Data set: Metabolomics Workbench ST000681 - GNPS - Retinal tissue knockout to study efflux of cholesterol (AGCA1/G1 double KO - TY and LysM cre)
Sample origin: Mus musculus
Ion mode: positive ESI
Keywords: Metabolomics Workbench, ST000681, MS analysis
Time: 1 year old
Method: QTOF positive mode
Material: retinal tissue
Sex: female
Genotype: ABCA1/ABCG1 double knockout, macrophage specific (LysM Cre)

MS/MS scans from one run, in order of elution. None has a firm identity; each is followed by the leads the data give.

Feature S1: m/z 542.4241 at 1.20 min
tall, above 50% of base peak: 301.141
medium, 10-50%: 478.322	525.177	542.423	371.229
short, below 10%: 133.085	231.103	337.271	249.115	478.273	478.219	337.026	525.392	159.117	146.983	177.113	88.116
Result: Tentative composition C27H60NO9+. The call may need more than this one scan. Some main peaks are unassigned, so the spectrum may be mixed.

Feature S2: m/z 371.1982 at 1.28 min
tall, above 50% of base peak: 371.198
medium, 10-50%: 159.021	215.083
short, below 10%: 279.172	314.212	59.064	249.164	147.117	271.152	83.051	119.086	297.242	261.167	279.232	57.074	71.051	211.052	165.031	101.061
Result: By mass alone: 147.117 C11H15+, 119.086 C9H11+.

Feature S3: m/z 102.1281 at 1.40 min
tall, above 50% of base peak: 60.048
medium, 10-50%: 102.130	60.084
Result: Tentative composition C6H16N+. Some main peaks are unassigned, so the spectrum may be mixed.

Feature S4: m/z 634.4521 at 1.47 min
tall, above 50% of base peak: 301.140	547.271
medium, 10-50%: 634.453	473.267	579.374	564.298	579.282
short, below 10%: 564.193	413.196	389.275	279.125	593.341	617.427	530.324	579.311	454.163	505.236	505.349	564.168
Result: Tentative composition C33H64NO10+. This scan alone may not settle the call.

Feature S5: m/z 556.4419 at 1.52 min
tall, above 50% of base peak: 556.441 [C28H62NO9+ (precursor)]
medium, 10-50%: 371.228 [C16H35O9+]	522.356	534.296
short, below 10%: 133.086 [C6H13O3+]	177.112 [C8H17O4+]	539.415 [C28H59O9+ (NH3 lost)]	89.061 [C4H9O2+]	184.073	475.222	327.203 [C14H31O8+]	221.138 [C10H21O5+]	283.176	534.409
Result: [M+NH4]+ of C28H58O9; a weak lead is Octaethylene glycol monododecyl ether, CCCCCCCCCCCCOCCOCCOCCOCCOCCOCCOCCOCCO or something close to it. Class: Organooxygen compounds.
Structure candidates for C28H58O9 [M+NH4]+, most likely first: Octaethylene glycol monododecyl ether, CCCCCCCCCCCCOCCOCCOCCOCCOCCOCCOCCOCCO 0.68 | none of these 0.32

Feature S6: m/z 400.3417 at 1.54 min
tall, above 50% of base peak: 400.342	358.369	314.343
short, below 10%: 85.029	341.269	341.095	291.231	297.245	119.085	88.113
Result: Tentative composition C23H46NO4+.

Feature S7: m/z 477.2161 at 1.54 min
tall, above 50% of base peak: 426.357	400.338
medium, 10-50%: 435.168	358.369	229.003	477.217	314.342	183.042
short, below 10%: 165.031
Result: Tentative composition C22H39O7P2+. This scan alone may not settle the call. Some main peaks are unassigned, so the spectrum may be mixed.

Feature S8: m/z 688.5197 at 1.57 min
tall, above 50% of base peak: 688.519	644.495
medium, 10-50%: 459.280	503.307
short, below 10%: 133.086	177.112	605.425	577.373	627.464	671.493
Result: Tentative composition C34H74NO12+. This scan alone may not settle the call.

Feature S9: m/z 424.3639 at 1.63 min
tall, above 50% of base peak: 239.149 [C10H23O6+]	424.363 [C22H50NO6+ (precursor)]
medium, 10-50%: 407.336 [C22H47O6+ (NH3 lost)]	133.087
short, below 10%: 89.061	389.188	177.113	389.252
Result: Likely Laureth-5, CCCCCCCCCCCCOCCOCCOCCOCCOCCO or a close isomer (C22H46O6, [M+NH4]+).
Structure candidates for C22H46O6 [M+NH4]+, most likely first: Laureth-5, CCCCCCCCCCCCOCCOCCOCCOCCOCCO 0.78 | CCCCCCCCCCC(C)OCCOCCOCCOCCOCCO 0.04 | none of these 0.18

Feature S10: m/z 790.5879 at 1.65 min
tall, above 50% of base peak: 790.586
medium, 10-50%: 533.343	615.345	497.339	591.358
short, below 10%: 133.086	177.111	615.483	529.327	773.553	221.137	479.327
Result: Tentative composition C39H84NO14+. The call may need more than this one scan.

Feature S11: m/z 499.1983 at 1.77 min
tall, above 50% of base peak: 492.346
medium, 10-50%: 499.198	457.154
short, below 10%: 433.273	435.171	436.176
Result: Tentative composition C22H38NaO7P2+. This ion alone may not settle the call. Some main peaks are unassigned, so the spectrum may be mixed.

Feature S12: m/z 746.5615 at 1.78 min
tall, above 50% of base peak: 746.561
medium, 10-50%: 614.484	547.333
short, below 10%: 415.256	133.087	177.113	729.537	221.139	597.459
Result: Tentative composition C37H80NO13+. This scan alone may not settle the call.

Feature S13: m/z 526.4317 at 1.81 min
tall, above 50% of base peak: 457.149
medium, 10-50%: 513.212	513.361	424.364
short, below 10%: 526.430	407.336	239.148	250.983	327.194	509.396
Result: Tentative composition C27H60NO8+. This scan alone may not settle the call. Some main peaks are unassigned, so the spectrum may be mixed.

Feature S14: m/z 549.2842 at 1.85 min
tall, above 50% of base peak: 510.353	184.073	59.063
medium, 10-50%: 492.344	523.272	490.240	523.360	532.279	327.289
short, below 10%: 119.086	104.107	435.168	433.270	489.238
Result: By mass alone: 119.086 C9H11+, 104.107 C5H14NO+.

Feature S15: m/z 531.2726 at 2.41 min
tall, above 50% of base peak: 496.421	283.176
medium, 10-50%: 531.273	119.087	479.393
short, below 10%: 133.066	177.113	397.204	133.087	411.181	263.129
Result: By mass alone: 133.087 C6H13O3+, 119.087 C9H11+.
